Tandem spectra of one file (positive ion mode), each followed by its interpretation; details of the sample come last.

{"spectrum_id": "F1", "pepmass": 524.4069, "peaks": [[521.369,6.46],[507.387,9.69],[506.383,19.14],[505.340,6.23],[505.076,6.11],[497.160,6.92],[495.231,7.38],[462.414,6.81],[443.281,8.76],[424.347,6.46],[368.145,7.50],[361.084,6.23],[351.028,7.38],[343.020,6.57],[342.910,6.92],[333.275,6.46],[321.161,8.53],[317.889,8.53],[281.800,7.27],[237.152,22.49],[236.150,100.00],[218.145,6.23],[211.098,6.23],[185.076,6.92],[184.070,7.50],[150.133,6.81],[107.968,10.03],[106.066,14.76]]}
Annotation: Ion formula probably C27H59NO6P+. Retention 6.5 min.

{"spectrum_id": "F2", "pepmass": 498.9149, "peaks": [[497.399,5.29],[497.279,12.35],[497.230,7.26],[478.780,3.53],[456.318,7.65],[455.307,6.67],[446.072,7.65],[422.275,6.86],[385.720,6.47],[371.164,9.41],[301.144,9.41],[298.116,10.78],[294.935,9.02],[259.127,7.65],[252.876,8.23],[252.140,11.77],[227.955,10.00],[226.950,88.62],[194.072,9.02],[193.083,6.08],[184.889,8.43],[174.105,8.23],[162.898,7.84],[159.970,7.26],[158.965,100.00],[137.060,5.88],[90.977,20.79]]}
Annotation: Likely inorganic or metal-containing ion. (p = 0.80). Retention 10.0 min.

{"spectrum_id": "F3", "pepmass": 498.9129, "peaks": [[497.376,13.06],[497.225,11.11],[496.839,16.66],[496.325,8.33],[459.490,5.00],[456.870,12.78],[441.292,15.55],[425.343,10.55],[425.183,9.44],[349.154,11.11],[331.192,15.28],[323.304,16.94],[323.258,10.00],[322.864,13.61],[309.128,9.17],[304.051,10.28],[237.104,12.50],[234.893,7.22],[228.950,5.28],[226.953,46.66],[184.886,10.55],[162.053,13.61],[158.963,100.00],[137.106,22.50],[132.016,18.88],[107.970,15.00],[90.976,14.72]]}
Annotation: Likely inorganic or metal-containing ion. This scan alone may not settle the call. (p = 0.75). Retention 9.6 min.

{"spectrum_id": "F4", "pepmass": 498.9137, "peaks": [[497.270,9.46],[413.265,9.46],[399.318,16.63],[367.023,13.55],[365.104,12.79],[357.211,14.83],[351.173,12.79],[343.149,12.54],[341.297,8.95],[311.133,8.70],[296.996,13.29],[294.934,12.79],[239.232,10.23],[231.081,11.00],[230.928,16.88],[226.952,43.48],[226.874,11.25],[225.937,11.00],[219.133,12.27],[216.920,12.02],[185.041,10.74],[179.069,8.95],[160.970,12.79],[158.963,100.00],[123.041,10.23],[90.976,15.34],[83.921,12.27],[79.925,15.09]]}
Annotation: Likely inorganic or metal-containing ion. This scan alone may not settle the call. (p = 0.75). Retention 9.7 min.

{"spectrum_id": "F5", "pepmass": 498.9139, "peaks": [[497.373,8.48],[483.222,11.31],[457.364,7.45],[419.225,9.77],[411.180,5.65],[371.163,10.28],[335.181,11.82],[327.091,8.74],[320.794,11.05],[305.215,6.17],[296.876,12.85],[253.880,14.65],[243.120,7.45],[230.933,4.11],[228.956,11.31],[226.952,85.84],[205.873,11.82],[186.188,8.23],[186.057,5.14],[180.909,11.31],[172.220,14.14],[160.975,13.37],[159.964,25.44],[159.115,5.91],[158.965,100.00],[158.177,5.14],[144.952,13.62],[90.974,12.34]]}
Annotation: Likely inorganic or metal-containing ion. This scan alone may not settle the call. (p = 0.78). Retention 10.0 min.

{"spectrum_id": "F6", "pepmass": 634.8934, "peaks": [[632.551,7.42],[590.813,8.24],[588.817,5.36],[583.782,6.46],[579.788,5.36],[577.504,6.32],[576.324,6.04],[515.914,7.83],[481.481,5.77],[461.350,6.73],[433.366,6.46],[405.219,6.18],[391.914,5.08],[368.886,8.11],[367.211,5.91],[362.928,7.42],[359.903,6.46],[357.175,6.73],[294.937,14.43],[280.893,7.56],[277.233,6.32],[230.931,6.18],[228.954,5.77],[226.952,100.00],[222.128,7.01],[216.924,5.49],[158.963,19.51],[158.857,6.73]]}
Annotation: Likely inorganic or metal-containing ion. This scan alone may not settle the call. (p = 0.75). Retention 10.7 min.

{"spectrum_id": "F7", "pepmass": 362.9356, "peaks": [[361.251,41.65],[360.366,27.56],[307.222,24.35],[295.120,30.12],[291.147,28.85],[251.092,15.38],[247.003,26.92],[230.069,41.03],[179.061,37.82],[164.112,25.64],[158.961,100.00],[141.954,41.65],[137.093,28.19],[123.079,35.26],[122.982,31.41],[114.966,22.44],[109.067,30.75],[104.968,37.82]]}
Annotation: Likely inorganic or metal-containing ion. This scan alone may not settle the call. (p = 0.74). Retention 9.4 min.

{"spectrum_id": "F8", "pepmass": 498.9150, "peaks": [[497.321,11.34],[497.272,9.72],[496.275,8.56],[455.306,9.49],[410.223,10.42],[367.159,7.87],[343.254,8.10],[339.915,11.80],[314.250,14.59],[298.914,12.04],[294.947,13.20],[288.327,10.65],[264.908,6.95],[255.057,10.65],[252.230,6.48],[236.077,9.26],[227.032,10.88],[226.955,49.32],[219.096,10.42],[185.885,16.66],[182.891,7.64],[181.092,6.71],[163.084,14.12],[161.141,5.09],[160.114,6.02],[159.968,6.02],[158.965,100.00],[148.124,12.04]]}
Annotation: Likely inorganic or metal-containing ion. This scan alone may not settle the call. (p = 0.75). Retention 9.8 min.

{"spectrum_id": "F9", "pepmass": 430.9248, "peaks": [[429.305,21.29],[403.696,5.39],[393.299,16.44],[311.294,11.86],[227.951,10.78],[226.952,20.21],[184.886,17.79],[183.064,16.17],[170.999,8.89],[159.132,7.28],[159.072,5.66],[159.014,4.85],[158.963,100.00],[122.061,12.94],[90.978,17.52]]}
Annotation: Likely inorganic or metal-containing ion. (p = 0.80). Retention 10.5 min.

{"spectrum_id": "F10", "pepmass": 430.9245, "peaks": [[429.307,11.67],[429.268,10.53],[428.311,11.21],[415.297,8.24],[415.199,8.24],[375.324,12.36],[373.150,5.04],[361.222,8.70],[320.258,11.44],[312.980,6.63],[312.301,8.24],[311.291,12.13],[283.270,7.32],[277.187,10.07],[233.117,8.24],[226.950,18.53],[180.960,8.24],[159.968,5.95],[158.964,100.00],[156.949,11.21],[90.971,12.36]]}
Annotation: Likely inorganic or metal-containing ion. This scan alone may not settle the call. (p = 0.78). Retention 10.5 min.

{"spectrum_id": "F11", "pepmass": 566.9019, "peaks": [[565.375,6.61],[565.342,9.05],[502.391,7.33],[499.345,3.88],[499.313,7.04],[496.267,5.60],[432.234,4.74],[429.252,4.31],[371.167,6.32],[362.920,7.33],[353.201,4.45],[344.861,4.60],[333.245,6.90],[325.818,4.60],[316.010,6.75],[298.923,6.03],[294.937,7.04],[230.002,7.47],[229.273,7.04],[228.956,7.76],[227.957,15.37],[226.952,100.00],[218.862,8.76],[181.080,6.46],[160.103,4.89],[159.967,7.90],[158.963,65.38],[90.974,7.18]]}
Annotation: Likely inorganic or metal-containing ion. (p = 0.80). Retention 11.1 min.

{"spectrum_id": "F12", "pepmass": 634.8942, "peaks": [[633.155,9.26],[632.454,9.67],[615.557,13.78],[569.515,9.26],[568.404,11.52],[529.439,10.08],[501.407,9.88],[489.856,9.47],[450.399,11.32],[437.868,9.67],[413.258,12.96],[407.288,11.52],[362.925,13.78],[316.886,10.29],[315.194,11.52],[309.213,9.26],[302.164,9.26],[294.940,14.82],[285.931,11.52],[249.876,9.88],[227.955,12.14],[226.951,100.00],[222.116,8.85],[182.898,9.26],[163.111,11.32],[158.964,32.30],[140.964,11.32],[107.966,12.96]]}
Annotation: Likely inorganic or metal-containing ion. This scan alone may not settle the call. (p = 0.76). Retention 10.1 min.

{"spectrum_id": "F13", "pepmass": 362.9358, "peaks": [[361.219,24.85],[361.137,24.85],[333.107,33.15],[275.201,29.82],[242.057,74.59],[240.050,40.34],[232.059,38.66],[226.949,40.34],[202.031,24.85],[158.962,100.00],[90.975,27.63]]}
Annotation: Likely inorganic or metal-containing ion. This scan alone may not settle the call. (p = 0.64). Retention 11.1 min.

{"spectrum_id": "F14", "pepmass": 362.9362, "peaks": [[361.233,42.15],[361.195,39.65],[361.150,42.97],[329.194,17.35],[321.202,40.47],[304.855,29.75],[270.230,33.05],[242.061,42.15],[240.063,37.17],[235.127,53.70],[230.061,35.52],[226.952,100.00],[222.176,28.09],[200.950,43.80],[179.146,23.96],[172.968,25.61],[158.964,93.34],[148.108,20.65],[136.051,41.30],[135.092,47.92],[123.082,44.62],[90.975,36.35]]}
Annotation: Likely inorganic or metal-containing ion. This scan alone may not settle the call. (p = 0.75). Retention 10.5 min.

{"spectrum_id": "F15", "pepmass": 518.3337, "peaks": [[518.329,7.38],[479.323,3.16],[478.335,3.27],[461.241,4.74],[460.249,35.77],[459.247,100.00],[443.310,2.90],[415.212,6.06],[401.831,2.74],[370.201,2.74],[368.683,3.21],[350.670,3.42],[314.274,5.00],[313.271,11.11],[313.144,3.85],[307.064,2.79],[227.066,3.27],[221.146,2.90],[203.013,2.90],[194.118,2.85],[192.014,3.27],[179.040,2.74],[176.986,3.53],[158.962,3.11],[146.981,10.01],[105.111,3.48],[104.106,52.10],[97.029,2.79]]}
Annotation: Ion formula probably C23H52NO9S+. This spectrum alone may not be enough to confirm it. Retention 6.2 min.

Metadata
Organism or sample type: Acropora yongei
MS platform: maXis
Sample: method: C18 UPLC, positive ESI, maXis Q-TOF; material: coral tissue extract; extract: 70% methanol
Data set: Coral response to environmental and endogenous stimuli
